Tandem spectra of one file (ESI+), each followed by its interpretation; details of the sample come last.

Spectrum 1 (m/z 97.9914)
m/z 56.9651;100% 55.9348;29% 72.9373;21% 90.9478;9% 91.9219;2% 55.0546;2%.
Reads as inorganic or metal-containing ion. Confidence 0.80. Observed at 6.4 min.

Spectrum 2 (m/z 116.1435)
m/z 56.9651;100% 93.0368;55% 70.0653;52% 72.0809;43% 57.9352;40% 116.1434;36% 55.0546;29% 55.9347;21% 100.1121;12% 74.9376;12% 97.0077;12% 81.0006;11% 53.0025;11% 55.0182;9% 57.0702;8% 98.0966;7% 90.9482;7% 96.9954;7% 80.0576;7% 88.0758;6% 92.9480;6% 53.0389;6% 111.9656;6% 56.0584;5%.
Fragments with one fitting formula: 100.1121 C6H14N+, 72.0809 C4H10N+, 57.0702 C4H9+. Observed at 6.4 min.

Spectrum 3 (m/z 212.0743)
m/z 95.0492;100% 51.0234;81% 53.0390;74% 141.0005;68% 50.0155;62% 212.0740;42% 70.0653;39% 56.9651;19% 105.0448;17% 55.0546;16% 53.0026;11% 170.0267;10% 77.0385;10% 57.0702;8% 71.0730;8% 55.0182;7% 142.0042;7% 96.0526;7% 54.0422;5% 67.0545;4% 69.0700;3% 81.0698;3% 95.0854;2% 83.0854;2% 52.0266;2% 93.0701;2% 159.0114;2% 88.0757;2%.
Ion formula probably C10H14NO2S+. Confidence 0.54. Observed at 6.4 min.
Possible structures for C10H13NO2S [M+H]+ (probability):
- 1-(benzenesulfonyl)pyrrolidine, O=S(=O)(c1ccccc1)N1CCCC1: 0.44
- not listed: 0.56
Assigned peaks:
- 50.0155: C4H2+•
- 51.0234: C4H3+
- 53.0026: C3HO+
- 53.0390: C4H5+
- 55.0182: C3H3O+
- 55.0546: C4H7+
- 57.0702: C4H9+
- 67.0545: C5H7+
- 70.0653: C4H8N+
- 77.0385: C6H5+
- 95.0492: C6H7O+
- 141.0005: C6H5O2S+
- 170.0267: C7H8NO2S+
- 212.0740: C10H14NO2S+ (precursor)

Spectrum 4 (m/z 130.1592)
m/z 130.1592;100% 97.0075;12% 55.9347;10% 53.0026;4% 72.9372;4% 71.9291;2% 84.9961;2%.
Ion formula probably C8H20N+. A better scan would help confirm this. Observed at 6.5 min.

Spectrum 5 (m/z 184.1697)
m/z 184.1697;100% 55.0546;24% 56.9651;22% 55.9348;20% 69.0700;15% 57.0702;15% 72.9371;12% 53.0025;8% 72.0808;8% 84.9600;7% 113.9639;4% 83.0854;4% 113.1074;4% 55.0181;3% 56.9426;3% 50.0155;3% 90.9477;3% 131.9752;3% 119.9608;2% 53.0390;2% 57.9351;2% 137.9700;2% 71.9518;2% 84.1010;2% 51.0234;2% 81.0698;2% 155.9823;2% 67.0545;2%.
C11H22NO+; most likely C11H21NO as [M+H]+. No structure assigned. Confidence 0.78. Observed at 6.5 min.
Assigned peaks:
- 50.0155: C4H2+•
- 51.0234: C4H3+
- 53.0025: C3HO+
- 53.0390: C4H5+
- 55.0181: C3H3O+
- 55.0546: C4H7+
- 57.0702: C4H9+
- 67.0545: C5H7+
- 69.0700: C5H9+
- 72.0808: C4H10N+
- 81.0698: C6H9+
- 83.0854: C6H11+
- 184.1697: C11H22NO+ (precursor)

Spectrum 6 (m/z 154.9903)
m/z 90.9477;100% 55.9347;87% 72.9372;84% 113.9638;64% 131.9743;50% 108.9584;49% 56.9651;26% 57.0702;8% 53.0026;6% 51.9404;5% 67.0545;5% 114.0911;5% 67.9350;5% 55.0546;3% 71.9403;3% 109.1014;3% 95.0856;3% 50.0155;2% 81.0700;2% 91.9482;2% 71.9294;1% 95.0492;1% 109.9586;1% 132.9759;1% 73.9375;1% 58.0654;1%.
Reads as inorganic or metal-containing ion. Confidence 0.80. Observed at 6.5 min.

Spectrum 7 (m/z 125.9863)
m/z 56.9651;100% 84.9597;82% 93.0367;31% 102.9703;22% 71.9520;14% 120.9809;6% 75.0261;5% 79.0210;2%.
Reads as inorganic or metal-containing ion. Confidence 0.80. Observed at 6.4 min.

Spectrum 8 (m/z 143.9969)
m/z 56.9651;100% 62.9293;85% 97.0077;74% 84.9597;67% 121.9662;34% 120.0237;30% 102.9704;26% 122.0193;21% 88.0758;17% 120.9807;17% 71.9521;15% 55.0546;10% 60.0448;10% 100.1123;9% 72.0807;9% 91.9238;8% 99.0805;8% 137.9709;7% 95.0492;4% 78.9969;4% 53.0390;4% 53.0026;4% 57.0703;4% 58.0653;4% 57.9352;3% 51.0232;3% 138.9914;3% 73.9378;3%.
Reads as inorganic or metal-containing ion. A better scan would help confirm this. Confidence 0.78. Observed at 6.4 min.

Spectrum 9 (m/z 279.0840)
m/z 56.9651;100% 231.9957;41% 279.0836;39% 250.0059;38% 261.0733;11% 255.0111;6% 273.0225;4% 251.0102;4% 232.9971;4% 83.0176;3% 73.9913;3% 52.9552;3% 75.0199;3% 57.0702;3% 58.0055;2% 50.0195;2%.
Reads as calcium adduct ion (CaC12H19N2OS+). Confidence 0.59. Observed at 6.4 min.

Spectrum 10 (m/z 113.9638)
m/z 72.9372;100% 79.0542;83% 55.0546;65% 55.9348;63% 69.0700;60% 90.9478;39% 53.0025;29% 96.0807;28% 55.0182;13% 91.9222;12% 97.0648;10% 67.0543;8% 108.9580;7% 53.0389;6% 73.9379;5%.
Reads as iron adduct ion (FeC2H4NO+). Confidence 0.93. Observed at 6.5 min.

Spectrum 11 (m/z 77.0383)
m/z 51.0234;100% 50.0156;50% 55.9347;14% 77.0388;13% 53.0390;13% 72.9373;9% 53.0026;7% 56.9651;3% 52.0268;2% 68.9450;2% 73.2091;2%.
Ion formula probably C6H5+. Confidence 0.67. Observed at 6.5 min.
Assigned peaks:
- 50.0156: C4H2+•
- 51.0234: C4H3+
- 77.0388: C6H5+ (precursor)

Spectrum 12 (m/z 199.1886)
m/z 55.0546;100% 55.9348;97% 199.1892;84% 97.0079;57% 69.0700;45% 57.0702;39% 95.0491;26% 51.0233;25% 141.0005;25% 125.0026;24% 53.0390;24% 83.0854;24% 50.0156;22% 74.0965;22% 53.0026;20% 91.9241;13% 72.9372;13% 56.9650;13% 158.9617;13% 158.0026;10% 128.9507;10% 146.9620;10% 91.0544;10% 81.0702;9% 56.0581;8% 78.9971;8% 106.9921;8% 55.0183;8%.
Fragments with one fitting formula: 74.0965 C4H12N+. Observed at 6.5 min.

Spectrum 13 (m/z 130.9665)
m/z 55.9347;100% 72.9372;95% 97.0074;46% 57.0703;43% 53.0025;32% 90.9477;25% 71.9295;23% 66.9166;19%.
Reads as inorganic or metal-containing ion. Confidence 0.80. Observed at 6.4 min.

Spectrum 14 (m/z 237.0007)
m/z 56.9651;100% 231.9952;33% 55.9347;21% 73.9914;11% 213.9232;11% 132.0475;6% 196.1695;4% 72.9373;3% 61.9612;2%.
Reads as inorganic or metal-containing ion. Confidence 0.80. Observed at 6.4 min.

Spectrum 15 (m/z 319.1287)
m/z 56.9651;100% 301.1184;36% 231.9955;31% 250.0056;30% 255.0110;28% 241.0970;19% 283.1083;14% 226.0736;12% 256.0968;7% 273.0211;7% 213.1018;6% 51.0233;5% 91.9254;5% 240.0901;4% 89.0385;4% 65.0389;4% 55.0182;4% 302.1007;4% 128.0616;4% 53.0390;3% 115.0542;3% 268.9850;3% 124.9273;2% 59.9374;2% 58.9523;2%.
The ion is C16H19N2O5+. A better scan would help confirm this. Much of the strong signal is not assigned to this ion. Observed at 6.4 min.

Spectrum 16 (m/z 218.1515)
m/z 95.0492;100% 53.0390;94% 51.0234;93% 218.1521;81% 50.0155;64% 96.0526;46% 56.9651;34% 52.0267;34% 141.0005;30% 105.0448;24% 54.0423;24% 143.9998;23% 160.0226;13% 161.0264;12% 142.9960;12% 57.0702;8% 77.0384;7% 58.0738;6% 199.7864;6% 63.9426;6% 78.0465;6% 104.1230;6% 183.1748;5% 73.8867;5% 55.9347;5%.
Fragments with one fitting formula: 95.0492 C6H7O+, 57.0702 C4H9+, 53.0390 C4H5+, 51.0234 C4H3+. Observed at 6.5 min.

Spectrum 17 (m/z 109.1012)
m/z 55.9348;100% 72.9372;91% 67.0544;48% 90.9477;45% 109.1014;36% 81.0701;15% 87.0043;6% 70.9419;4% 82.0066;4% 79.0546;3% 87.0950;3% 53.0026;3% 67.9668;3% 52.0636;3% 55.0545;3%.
The ion is C8H13+. Possibly formed in the source. Much of the strong signal is not assigned to this ion. Observed at 6.5 min.

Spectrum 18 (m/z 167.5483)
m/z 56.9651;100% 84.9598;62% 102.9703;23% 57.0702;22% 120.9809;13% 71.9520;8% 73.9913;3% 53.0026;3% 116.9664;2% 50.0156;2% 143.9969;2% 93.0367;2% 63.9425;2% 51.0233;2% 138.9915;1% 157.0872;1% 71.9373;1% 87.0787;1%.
Reads as inorganic or metal-containing ion. Confidence 0.80. Observed at 6.4 min.

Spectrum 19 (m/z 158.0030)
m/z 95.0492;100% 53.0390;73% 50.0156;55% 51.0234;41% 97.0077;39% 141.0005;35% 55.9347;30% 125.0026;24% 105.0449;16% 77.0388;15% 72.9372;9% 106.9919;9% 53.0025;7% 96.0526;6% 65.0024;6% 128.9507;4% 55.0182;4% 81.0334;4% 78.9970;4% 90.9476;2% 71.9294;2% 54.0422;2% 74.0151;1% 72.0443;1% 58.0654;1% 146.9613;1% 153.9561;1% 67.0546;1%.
Not annotated. Observed at 6.5 min.

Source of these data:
Species: Homo sapiens
Mass spectrometer: Q Exactive
Clinical group: first episode psychosis
Material: plasma
Title: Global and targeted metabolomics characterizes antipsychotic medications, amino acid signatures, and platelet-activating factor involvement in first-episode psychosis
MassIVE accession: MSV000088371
